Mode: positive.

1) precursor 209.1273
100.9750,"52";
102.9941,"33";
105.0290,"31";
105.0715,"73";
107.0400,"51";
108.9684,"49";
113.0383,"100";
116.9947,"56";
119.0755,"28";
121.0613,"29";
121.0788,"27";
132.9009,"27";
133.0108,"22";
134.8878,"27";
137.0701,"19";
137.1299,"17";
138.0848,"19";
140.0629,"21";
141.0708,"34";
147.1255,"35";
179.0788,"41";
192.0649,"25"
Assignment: Not annotated. RT = 662 s

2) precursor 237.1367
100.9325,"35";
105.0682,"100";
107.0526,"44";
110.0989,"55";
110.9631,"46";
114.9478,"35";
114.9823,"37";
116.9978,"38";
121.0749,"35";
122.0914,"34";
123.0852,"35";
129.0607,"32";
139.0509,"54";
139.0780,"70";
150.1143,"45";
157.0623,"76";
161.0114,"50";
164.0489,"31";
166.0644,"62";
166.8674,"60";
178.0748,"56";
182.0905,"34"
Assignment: Unassigned. RT = 664 s

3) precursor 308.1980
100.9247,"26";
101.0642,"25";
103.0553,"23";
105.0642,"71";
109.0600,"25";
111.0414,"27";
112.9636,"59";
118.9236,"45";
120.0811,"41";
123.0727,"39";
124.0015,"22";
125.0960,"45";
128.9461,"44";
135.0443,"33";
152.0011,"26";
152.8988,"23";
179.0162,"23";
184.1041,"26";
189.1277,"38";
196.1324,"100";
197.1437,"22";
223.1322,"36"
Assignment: Low-mass fragments fit 120.0811 C8H10N+, 103.0553 C8H7+. RT = 665 s

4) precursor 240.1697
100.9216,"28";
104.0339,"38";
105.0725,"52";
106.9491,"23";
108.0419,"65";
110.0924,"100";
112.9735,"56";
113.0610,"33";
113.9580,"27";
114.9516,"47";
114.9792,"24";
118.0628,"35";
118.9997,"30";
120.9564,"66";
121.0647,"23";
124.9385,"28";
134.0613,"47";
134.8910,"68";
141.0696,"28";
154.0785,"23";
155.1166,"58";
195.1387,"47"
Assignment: Unassigned. RT = 666 s

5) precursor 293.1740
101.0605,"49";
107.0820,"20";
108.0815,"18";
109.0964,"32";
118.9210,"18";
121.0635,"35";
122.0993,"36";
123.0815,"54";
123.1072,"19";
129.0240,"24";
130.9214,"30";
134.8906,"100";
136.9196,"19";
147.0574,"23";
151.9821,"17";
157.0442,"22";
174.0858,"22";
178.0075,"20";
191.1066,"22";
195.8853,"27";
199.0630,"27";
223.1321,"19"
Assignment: Low-mass fragments fit 108.0815 C7H10N+, 101.0605 C5H9O2+. RT = 668 s

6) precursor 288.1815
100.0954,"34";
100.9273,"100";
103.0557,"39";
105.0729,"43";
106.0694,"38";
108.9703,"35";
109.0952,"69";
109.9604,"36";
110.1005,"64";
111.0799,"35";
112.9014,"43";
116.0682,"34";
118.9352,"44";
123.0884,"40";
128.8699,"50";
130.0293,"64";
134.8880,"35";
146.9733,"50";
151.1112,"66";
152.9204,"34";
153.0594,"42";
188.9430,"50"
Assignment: Best ion formula, uncertain: C14H26NO5+. Some main peaks are unassigned, so the spectrum may be mixed. RT = 669 s

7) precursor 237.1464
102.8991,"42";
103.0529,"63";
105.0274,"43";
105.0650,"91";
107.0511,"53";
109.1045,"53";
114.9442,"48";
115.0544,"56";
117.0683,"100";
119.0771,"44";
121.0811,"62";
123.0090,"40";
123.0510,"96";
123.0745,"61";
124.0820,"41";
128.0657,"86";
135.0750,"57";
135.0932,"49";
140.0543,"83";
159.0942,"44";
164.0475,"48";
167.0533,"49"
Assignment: Not annotated. RT = 679 s

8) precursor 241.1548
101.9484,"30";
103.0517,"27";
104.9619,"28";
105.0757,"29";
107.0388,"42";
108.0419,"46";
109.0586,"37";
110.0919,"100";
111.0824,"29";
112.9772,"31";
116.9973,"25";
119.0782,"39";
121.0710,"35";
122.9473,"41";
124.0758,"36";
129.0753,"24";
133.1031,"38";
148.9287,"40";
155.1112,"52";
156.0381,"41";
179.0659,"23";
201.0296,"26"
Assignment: Best ion formula, uncertain: C12H21N2O3+. This scan alone may not settle the call. Some main peaks are unassigned, so the spectrum may be mixed. RT = 683 s

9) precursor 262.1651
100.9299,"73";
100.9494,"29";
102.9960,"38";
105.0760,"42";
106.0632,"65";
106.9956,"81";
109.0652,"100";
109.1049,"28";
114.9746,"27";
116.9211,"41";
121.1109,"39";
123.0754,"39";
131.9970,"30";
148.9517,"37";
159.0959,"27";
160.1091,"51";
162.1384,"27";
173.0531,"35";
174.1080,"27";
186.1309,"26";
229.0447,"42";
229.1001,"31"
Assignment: Best ion formula, uncertain: C12H24NO5+. Some main peaks are unassigned, so the spectrum may be mixed. RT = 685 s

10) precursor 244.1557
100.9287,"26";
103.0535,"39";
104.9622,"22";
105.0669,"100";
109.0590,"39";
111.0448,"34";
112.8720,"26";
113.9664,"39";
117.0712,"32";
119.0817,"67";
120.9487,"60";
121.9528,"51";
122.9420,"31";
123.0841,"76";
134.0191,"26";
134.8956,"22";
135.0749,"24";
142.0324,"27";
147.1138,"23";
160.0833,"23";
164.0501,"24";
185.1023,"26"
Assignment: Low-mass fragments fit 111.0448 C6H7O2+. RT = 686 s

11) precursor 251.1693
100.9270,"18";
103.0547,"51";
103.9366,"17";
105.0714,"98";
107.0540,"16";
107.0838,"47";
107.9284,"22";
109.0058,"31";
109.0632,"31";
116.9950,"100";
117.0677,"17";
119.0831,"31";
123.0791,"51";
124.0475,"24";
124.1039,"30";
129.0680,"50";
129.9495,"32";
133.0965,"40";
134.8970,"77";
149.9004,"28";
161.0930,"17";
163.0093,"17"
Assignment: Low-mass fragments fit 133.0965 C5H13N2O2+. RT = 687 s

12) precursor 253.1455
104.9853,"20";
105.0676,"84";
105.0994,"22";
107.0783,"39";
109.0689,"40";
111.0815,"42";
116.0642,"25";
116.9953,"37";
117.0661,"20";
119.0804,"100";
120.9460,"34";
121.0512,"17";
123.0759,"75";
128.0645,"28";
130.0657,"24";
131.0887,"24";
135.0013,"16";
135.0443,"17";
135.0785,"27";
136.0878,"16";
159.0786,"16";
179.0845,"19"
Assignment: Low-mass fragments fit 130.0657 C9H8N+, 111.0815 C7H11O+. RT = 689 s

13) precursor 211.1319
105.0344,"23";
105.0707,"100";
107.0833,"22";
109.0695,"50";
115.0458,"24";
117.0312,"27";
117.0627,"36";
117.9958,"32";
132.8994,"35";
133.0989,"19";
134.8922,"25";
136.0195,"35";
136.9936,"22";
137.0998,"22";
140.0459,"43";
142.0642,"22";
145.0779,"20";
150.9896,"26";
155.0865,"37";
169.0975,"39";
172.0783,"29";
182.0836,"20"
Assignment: Low-mass fragments fit 105.0707 C8H9+. RT = 691 s

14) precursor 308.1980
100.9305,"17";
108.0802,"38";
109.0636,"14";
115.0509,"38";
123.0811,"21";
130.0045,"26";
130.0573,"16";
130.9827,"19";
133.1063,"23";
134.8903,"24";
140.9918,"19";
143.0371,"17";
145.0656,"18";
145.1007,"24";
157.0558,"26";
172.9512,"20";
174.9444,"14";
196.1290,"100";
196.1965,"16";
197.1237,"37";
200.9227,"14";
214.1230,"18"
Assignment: Low-mass fragments fit 145.1007 C11H13+, 108.0802 C7H10N+. RT = 693 s

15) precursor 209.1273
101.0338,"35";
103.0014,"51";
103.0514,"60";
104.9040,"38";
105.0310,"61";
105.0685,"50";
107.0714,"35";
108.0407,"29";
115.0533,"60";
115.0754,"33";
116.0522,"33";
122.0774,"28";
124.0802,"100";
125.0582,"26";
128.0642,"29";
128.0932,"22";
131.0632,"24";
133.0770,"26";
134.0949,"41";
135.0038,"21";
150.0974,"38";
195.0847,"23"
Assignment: Mass differences fit C2H5NO2 to 134.0949. Low-mass fragments fit 101.0338 C3H5N2O2+. RT = 694 s

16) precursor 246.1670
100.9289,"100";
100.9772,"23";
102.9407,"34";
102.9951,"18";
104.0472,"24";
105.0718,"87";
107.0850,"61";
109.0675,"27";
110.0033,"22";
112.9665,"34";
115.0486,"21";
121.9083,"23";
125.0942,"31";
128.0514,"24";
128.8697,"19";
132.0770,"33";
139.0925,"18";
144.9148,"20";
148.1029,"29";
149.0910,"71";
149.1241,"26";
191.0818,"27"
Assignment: No annotation. RT = 697 s

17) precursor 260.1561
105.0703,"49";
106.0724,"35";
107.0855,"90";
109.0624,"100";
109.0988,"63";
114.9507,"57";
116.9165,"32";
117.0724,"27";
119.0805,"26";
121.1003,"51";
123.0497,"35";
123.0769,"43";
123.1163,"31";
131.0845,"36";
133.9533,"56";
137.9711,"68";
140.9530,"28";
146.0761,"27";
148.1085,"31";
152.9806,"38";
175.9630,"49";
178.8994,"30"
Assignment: Low-mass fragments fit 119.0805 C4H11N2O2+. RT = 698 s

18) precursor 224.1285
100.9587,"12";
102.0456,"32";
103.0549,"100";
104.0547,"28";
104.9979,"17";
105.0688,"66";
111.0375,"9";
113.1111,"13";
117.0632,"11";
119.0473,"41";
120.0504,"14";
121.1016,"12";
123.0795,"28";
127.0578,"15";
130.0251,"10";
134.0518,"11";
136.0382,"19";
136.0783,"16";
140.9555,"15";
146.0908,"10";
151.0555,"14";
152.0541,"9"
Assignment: Composition C12H18NO3+; not identified further. RT = 700 s

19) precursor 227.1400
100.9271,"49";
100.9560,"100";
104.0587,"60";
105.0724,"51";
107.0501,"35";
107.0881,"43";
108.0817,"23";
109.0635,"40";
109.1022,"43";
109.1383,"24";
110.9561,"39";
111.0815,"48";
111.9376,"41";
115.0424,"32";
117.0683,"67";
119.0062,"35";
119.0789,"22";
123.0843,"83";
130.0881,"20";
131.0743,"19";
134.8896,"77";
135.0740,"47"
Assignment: Low-mass fragments fit 111.0815 C7H11O+, 109.1022 C8H13+, 108.0817 C7H10N+, 107.0501 C7H7O+. RT = 701 s

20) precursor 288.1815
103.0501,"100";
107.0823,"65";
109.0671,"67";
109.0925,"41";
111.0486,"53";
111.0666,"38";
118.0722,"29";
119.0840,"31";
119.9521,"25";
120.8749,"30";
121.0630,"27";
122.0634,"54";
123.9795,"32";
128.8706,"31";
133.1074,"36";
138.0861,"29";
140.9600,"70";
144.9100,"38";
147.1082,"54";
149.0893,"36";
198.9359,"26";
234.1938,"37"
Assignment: No confident match or formula. RT = 703 s

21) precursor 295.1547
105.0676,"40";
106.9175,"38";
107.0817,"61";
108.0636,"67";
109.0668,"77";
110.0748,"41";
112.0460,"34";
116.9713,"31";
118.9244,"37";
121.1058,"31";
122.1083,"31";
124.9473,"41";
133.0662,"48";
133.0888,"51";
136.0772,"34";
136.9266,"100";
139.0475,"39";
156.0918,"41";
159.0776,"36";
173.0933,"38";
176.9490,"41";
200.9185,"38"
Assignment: Best ion formula, uncertain: C16H23O5+. Some main peaks are unassigned, so the spectrum may be mixed. RT = 704 s

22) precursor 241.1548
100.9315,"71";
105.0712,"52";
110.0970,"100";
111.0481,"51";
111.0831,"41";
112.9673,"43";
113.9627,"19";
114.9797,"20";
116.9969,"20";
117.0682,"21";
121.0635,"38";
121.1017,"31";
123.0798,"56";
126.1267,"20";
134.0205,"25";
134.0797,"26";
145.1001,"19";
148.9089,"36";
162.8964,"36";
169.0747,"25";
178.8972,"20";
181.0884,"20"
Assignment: Best ion formula, uncertain: C12H21N2O3+. This scan alone may not settle the call. Some main peaks are unassigned, so the spectrum may be mixed. RT = 711 s

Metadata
Listed for the study as a whole: rat, mouse
Instrument: 6530 QTOF/MS
Preparation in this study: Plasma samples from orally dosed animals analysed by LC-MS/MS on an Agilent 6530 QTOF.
Run details: time: 2 h; material: plasma
Data set: sildenafil oral dosing in vivo data at rat, mouse
Keywords: sildenafil, in vivo, oral dosing, rat, mouse
MassIVE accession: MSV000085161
